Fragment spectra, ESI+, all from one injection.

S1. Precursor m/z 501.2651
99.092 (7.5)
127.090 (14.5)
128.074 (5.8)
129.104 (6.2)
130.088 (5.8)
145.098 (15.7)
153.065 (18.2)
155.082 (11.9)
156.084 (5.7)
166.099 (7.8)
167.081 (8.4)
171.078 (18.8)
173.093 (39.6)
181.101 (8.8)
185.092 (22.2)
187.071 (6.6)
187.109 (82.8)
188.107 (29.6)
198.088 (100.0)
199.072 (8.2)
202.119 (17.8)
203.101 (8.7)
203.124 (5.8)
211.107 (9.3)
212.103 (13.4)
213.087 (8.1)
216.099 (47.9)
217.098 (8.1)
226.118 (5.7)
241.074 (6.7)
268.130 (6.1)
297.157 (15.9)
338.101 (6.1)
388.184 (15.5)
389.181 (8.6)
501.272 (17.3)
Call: Best ion formula, uncertain: C21H37N6O8+. It comes off at 173 s.
Annotated peaks: 153.065: C7H9N2O2+ | 155.082: C7H11N2O2+ | 167.081: C8H11N2O2+ | 171.078: C10H9N3+• | 173.093: C10H11N3+• | 181.101: C14H13+ | 185.092: C8H13N2O3+ | 187.109: C11H13N3+• | 188.107: C12H14NO+ | 199.072: C9H7N6+ | 202.119: C8H16N3O3+ | 211.107: C10H15N2O3+ | 212.103: C9H14N3O3+ | 217.098: C12H13N2O2+ | 226.118: C10H16N3O3+ | 241.074: C17H9N2+ | 297.157: C15H23NO5+• | 388.184: C20H26N3O5+ | 389.181: C19H25N4O5+

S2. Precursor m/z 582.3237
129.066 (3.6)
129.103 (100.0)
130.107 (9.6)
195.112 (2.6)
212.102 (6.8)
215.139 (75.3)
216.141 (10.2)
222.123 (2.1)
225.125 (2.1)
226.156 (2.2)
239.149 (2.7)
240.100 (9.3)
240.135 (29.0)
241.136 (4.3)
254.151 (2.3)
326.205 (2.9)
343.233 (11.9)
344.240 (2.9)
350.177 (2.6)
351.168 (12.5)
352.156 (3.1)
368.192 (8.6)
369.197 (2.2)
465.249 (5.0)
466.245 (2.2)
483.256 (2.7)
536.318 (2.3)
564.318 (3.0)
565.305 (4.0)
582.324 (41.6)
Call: Likely formula C26H43N7O8 ([M+H]+, ion C26H44N7O8+). It comes off at 183 s.
Annotated peaks: 212.102: C9H14N3O3+ | 215.139: C10H19N2O3+ | 240.100: C15H14NO2+ | 343.233: C16H31N4O4+ | 351.168: C18H25NO6+• | 368.192: C16H26N5O5+ | 582.324: C26H44N7O8+ precursor

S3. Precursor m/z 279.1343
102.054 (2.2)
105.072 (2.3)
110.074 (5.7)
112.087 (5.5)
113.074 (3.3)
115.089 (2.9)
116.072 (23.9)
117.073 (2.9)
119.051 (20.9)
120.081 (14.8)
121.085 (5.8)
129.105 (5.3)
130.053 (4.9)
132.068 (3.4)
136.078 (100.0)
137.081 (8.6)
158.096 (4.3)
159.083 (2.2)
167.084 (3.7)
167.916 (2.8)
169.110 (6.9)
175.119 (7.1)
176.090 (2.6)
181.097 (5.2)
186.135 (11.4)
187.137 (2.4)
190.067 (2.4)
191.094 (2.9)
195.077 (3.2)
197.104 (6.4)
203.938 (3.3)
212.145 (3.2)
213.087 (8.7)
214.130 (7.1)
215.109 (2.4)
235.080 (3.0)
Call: Tentatively tyrosyl-proline, NC(Cc1ccc(O)cc1)C(=O)N1CCCC1C(=O)O or a related isomer (C14H18N2O4, [M+H]+). Much of the strong signal is not assigned to this ion. It comes off at 178 s.

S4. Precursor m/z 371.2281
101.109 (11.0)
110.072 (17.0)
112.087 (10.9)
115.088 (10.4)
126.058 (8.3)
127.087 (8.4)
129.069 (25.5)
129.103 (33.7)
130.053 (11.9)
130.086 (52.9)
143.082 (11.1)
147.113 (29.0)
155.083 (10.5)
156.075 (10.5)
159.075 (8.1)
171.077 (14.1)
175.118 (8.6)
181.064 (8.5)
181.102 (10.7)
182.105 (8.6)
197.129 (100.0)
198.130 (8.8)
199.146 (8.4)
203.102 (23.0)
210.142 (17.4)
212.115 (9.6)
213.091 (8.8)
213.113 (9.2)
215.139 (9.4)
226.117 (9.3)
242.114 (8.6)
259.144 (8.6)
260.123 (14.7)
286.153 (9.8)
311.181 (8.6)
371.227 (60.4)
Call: Likely formula C17H30N4O5 ([M+H]+, ion C17H31N4O5+). It comes off at 175 s.
Possible structures for C17H30N4O5 [M+H]+ (probability): Pyroglutamylisoleucyllysine, CCC(C)C(NC(=O)C1CCC(=O)N1)C(=O)NC(CCCCN)C(=O)O 0.11 | PyroGlu-Leu-Lys, CC(C)CC(NC(=O)C1CCC(=O)N1)C(=O)NC(CCCCN)C(=O)O 0.11 | other 0.78
Annotated peaks: 112.087: C5H10N3+ | 127.087: C6H11N2O+ | 129.069: C10H9+ | 130.053: C8H6N2+• | 130.086: C6H12NO2+ | 143.082: C6H11N2O2+ | 147.113: C6H15N2O2+ | 156.075: C6H10N3O2+ | 159.075: C6H11N2O3+ | 171.077: C7H11N2O3+ | 175.118: C6H15N4O2+ | 181.064: C13H9O+ | 197.129: C10H17N2O2+ | 203.102: C8H15N2O4+ | 213.091: C14H13O2+ | 215.139: C10H19N2O3+ | 226.117: C10H16N3O3+ | 259.144: C15H19N2O2+ | 260.123: C10H18N3O5+ | 286.153: C16H20N3O2+ (CH11NO3 lost) | 371.227: C17H31N4O5+ precursor

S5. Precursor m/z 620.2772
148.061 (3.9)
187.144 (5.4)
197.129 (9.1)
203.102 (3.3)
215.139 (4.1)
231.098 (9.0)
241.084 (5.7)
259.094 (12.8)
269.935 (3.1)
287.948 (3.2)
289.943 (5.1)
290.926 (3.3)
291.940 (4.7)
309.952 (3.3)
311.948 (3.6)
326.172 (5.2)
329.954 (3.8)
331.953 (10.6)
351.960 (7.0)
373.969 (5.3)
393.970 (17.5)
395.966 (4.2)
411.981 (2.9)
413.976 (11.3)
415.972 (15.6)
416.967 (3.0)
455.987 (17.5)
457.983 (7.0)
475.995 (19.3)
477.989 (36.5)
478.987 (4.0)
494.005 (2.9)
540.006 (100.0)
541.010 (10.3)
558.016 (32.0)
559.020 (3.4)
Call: Composition C25H42N5O13+; not identified further. A better scan would help confirm this. Much of the strong signal is not assigned to this ion. It comes off at 173 s.

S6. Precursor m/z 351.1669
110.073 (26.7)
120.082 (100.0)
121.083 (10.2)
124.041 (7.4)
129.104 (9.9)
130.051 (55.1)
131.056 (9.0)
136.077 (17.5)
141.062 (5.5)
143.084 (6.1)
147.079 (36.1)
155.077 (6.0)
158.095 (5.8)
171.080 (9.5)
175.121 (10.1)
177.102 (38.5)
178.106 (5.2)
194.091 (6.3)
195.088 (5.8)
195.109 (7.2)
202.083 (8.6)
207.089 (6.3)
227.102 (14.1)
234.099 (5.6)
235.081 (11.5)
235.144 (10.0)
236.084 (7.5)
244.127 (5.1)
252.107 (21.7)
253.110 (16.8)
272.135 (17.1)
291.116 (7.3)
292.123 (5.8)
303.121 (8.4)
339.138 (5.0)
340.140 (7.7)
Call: Composition C16H23N4O5+; not identified further. It comes off at 173 s.

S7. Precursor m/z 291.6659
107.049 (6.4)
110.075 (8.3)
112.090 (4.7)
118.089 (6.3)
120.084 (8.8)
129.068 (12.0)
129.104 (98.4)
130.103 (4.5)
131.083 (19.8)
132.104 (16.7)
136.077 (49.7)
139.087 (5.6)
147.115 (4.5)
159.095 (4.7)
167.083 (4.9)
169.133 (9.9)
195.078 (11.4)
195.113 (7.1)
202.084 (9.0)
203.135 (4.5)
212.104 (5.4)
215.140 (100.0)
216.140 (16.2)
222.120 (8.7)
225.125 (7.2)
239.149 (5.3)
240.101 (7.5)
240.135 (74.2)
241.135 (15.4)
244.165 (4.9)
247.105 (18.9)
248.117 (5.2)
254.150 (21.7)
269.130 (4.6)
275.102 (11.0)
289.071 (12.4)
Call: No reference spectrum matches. Formula: undetermined. It comes off at 185 s.

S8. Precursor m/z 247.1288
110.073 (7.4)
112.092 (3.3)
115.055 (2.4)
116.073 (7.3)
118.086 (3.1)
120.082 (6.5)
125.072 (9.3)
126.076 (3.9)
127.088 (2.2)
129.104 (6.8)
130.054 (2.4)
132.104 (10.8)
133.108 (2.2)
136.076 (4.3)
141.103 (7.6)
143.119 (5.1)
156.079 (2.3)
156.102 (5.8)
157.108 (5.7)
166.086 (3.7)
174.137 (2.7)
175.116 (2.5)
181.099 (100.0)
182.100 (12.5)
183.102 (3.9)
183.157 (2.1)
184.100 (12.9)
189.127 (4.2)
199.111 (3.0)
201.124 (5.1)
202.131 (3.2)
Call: Composition C10H19N2O5+; not identified further. A better scan would help confirm this. It comes off at 173 s.

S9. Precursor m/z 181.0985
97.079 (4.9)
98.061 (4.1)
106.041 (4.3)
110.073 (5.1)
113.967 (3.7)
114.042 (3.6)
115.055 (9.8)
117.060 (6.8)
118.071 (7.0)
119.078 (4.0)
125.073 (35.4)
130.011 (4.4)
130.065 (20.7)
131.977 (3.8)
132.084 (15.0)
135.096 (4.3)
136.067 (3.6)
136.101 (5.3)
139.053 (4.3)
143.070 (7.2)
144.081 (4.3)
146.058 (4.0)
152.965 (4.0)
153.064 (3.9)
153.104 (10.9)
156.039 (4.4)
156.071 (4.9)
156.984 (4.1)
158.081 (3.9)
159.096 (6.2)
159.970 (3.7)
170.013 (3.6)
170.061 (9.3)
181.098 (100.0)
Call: Best ion formula, uncertain: C7H18O3P+. A better scan would help confirm this. It comes off at 177 s.

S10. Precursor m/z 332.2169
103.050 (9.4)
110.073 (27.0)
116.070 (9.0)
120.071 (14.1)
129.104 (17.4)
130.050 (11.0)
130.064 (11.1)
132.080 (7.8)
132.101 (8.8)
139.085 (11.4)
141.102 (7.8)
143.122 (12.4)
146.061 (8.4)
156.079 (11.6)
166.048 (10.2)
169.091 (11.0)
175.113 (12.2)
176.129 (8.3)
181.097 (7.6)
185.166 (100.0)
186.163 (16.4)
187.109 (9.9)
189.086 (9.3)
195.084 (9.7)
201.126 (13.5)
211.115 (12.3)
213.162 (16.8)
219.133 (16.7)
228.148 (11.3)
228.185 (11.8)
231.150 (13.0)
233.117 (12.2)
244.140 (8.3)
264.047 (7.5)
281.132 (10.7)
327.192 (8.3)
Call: Best ion formula, uncertain: C15H30N3O5+. A better scan would help confirm this. It comes off at 183 s.

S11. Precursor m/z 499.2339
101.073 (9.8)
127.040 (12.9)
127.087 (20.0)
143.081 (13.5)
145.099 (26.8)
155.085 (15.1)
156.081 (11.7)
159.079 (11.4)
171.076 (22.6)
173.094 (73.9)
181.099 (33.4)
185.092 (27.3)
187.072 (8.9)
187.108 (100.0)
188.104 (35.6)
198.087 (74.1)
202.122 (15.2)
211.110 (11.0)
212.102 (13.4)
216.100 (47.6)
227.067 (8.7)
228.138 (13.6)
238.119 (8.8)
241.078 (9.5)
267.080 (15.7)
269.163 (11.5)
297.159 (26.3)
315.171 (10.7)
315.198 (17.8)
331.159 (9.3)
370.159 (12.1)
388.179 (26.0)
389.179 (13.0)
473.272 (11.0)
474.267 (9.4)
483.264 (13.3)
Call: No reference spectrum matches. Formula: undetermined. Fragments with one fitting formula: 156.081 C11H10N+, 155.085 C12H11+, 127.087 C6H11N2O+. It comes off at 175 s.

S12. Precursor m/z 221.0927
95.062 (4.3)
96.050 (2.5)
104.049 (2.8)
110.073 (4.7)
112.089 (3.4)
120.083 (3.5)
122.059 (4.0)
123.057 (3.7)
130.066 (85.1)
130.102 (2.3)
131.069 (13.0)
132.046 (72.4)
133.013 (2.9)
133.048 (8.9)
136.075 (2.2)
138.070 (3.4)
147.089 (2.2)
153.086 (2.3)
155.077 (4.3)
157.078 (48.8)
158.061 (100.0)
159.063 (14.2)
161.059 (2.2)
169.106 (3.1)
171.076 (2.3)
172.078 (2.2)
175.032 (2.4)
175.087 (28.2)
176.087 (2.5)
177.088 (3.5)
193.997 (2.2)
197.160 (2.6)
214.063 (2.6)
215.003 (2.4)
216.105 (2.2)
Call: Composition C11H13N2O3+; not identified further. A better scan would help confirm this. It comes off at 187 s.

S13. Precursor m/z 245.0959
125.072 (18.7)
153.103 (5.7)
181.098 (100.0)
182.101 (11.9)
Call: Best ion formula, uncertain: C10H17N2O3S+. A better scan would help confirm this. It comes off at 177 s.

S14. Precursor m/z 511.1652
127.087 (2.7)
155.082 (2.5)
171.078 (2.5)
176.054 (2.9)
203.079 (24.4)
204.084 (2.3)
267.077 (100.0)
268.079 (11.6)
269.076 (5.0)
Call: Best ion formula, uncertain: C20H32N4NaO6S2+. Likely class: Carboxylic acids and derivatives. It comes off at 177 s.
Annotated peaks: 203.079: C9H12N2NaO2+

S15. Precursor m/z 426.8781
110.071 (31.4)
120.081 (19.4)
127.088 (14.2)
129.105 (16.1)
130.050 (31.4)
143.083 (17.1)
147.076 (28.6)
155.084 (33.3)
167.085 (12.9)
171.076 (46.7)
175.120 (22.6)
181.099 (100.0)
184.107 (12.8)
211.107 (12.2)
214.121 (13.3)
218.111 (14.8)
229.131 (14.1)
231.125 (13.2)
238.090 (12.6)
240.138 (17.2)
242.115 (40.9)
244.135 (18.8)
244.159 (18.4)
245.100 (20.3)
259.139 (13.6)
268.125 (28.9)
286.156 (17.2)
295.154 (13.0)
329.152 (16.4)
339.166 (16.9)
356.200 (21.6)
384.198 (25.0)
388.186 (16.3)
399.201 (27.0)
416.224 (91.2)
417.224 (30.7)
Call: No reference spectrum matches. Formula: undetermined. Fragments with one fitting formula: 155.084 C12H11+, 130.050 C5H8NO3+. It comes off at 175 s.

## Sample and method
Organism or sample type: Staphylococcus aureus
MS platform: maXis
Strain: JE2
Treatment: monoculture
Material: culture supernatant XAD16 extract
Method: C18 reversed phase, ESI positive, maXis Q-TOF
Setting: anaerobic culture
Medium: BHI liquid medium
Dataset: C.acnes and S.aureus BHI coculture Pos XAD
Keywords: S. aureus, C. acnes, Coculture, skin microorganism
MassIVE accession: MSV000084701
